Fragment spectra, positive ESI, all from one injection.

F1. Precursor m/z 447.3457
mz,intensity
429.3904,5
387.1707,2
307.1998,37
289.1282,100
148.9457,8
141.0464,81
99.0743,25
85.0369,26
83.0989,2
Ion formula probably C28H47O4+. This scan alone may not settle the call. Some main peaks are unassigned, so the spectrum may be mixed. Retention 4680 s.

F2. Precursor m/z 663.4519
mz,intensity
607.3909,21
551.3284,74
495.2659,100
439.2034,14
[M+H]+ of C42H63O4P; best candidate, uncertain: Tris(2,4-di-tert-butylphenyl)phosphate, CC(C)(C)c1ccc(OP(=O)(Oc2ccc(C(C)(C)C)cc2C(C)(C)C)Oc2ccc(C(C)(C)C)cc2C(C)(C)C)c(C(C)(C)C)c1. Class: Organic phosphoric acids and derivatives. Retention 4680 s.
Chance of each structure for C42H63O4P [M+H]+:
0.54 Tris(2,4-di-tert-butylphenyl)phosphate, CC(C)(C)c1ccc(OP(=O)(Oc2ccc(C(C)(C)C)cc2C(C)(C)C)Oc2ccc(C(C)(C)C)cc2C(C)(C)C)c(C(C)(C)C)c1
0.04 tris(3,5-ditert-butylphenyl) phosphate, CC(C)(C)c1cc(OP(=O)(Oc2cc(C(C)(C)C)cc(C(C)(C)C)c2)Oc2cc(C(C)(C)C)cc(C(C)(C)C)c2)cc(C(C)(C)C)c1
0.42 something else
Peak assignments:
m/z 439.2034 C26H32O4P+
m/z 495.2659 C30H40O4P+
m/z 551.3284 C34H48O4P+
m/z 607.3909 C38H56O4P+ loss of C4H8

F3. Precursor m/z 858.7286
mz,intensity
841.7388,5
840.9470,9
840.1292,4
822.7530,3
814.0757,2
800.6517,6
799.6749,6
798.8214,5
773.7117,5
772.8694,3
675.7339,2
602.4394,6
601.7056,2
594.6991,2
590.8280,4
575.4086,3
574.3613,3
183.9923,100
Ion formula probably C50H101NO7P+. Class: Glycerophospholipids. This ion alone may not settle the call. Retention 4683 s.
Peak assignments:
m/z 183.9923 C7H5O4P+•
m/z 800.6517 C46H91NO7P+ loss of C4H10

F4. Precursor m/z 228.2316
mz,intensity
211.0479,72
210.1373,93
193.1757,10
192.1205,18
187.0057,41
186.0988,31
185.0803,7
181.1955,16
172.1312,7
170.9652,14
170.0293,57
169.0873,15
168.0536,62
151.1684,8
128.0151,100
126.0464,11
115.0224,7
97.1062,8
Ion formula probably C14H30NO+. Some main peaks are unassigned, so the spectrum may be mixed. Retention 4685 s.

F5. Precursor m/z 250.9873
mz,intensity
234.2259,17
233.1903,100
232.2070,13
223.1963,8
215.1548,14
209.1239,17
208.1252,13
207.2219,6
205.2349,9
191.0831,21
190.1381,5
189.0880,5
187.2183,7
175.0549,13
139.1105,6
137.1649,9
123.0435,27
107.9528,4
Reads as inorganic or metal-containing ion. This scan alone may not settle the call. Retention 4690 s.

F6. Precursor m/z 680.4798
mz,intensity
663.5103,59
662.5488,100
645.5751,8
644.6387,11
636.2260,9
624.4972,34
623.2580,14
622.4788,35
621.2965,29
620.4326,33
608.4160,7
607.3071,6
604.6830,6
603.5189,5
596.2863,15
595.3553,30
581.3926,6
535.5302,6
Ion formula probably C42H67NO4P+. This ion alone may not settle the call. Retention 4691 s.

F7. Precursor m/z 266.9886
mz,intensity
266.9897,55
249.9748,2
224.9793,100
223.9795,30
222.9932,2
Reads as inorganic or metal-containing ion. Retention 4695 s.

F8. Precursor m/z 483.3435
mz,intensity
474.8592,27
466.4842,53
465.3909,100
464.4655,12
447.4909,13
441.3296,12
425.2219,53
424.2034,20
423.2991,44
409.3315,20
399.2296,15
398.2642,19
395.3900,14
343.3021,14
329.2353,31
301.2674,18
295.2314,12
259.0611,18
Ion formula probably C29H48NaO4+. This scan alone may not settle the call. Retention 4700 s.

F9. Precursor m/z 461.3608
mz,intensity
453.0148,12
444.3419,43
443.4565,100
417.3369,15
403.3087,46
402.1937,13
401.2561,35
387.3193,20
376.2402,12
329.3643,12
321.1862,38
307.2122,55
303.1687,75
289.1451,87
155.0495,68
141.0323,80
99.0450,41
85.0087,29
Ion formula probably C29H49O4+. This scan alone may not settle the call. Some main peaks are unassigned, so the spectrum may be mixed. Retention 4702 s.

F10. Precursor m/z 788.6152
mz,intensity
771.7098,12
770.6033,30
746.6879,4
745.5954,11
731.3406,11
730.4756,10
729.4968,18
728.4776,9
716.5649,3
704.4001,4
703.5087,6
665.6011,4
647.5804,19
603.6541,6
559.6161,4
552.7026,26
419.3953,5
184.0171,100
Ion formula probably C44H87NO8P+. Retention 4703 s.

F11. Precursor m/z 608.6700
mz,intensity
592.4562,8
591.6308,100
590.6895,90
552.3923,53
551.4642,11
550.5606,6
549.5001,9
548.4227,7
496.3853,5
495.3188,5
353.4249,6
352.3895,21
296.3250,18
Ion formula probably C41H86NO+. This scan alone may not settle the call. Retention 4709 s.

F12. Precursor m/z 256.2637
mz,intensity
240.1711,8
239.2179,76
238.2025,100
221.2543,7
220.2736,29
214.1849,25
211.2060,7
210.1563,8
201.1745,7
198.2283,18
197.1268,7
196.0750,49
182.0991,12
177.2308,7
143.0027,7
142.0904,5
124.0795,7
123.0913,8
Ion formula probably C16H34NO+. This scan alone may not settle the call. Some main peaks are unassigned, so the spectrum may be mixed. Retention 4712 s.

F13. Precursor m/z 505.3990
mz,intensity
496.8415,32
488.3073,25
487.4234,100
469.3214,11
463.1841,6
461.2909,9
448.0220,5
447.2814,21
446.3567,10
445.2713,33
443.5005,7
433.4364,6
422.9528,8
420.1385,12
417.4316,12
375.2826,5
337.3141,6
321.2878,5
Ion formula probably C30H53N2O4+. This scan alone may not settle the call. Some main peaks are unassigned, so the spectrum may be mixed. Retention 4714 s.

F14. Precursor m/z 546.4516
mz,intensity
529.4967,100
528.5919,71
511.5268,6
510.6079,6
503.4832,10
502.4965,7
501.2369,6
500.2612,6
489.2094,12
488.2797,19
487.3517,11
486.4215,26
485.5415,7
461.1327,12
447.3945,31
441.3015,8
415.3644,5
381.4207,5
Ion formula probably C34H60NO4+. This scan alone may not settle the call. Retention 4718 s.

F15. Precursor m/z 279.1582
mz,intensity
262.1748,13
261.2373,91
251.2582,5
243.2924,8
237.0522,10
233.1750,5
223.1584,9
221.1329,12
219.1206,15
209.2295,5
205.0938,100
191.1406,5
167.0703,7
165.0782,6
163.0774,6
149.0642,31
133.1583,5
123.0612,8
Ion formula C16H23O4+; adduct and structure open. This scan alone may not settle the call. Some main peaks are unassigned, so the spectrum may be mixed. Retention 4721 s.

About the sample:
Species: Homo sapiens
Mass spectrometer: LTQ Orbitrap Velos
Preparation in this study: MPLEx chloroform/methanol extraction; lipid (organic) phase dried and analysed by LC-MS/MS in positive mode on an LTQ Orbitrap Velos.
Sample: treatment: mock infection; method: lipidomics, positive mode; material: Calu-3 2B4 cells; time: 0 hours
Project: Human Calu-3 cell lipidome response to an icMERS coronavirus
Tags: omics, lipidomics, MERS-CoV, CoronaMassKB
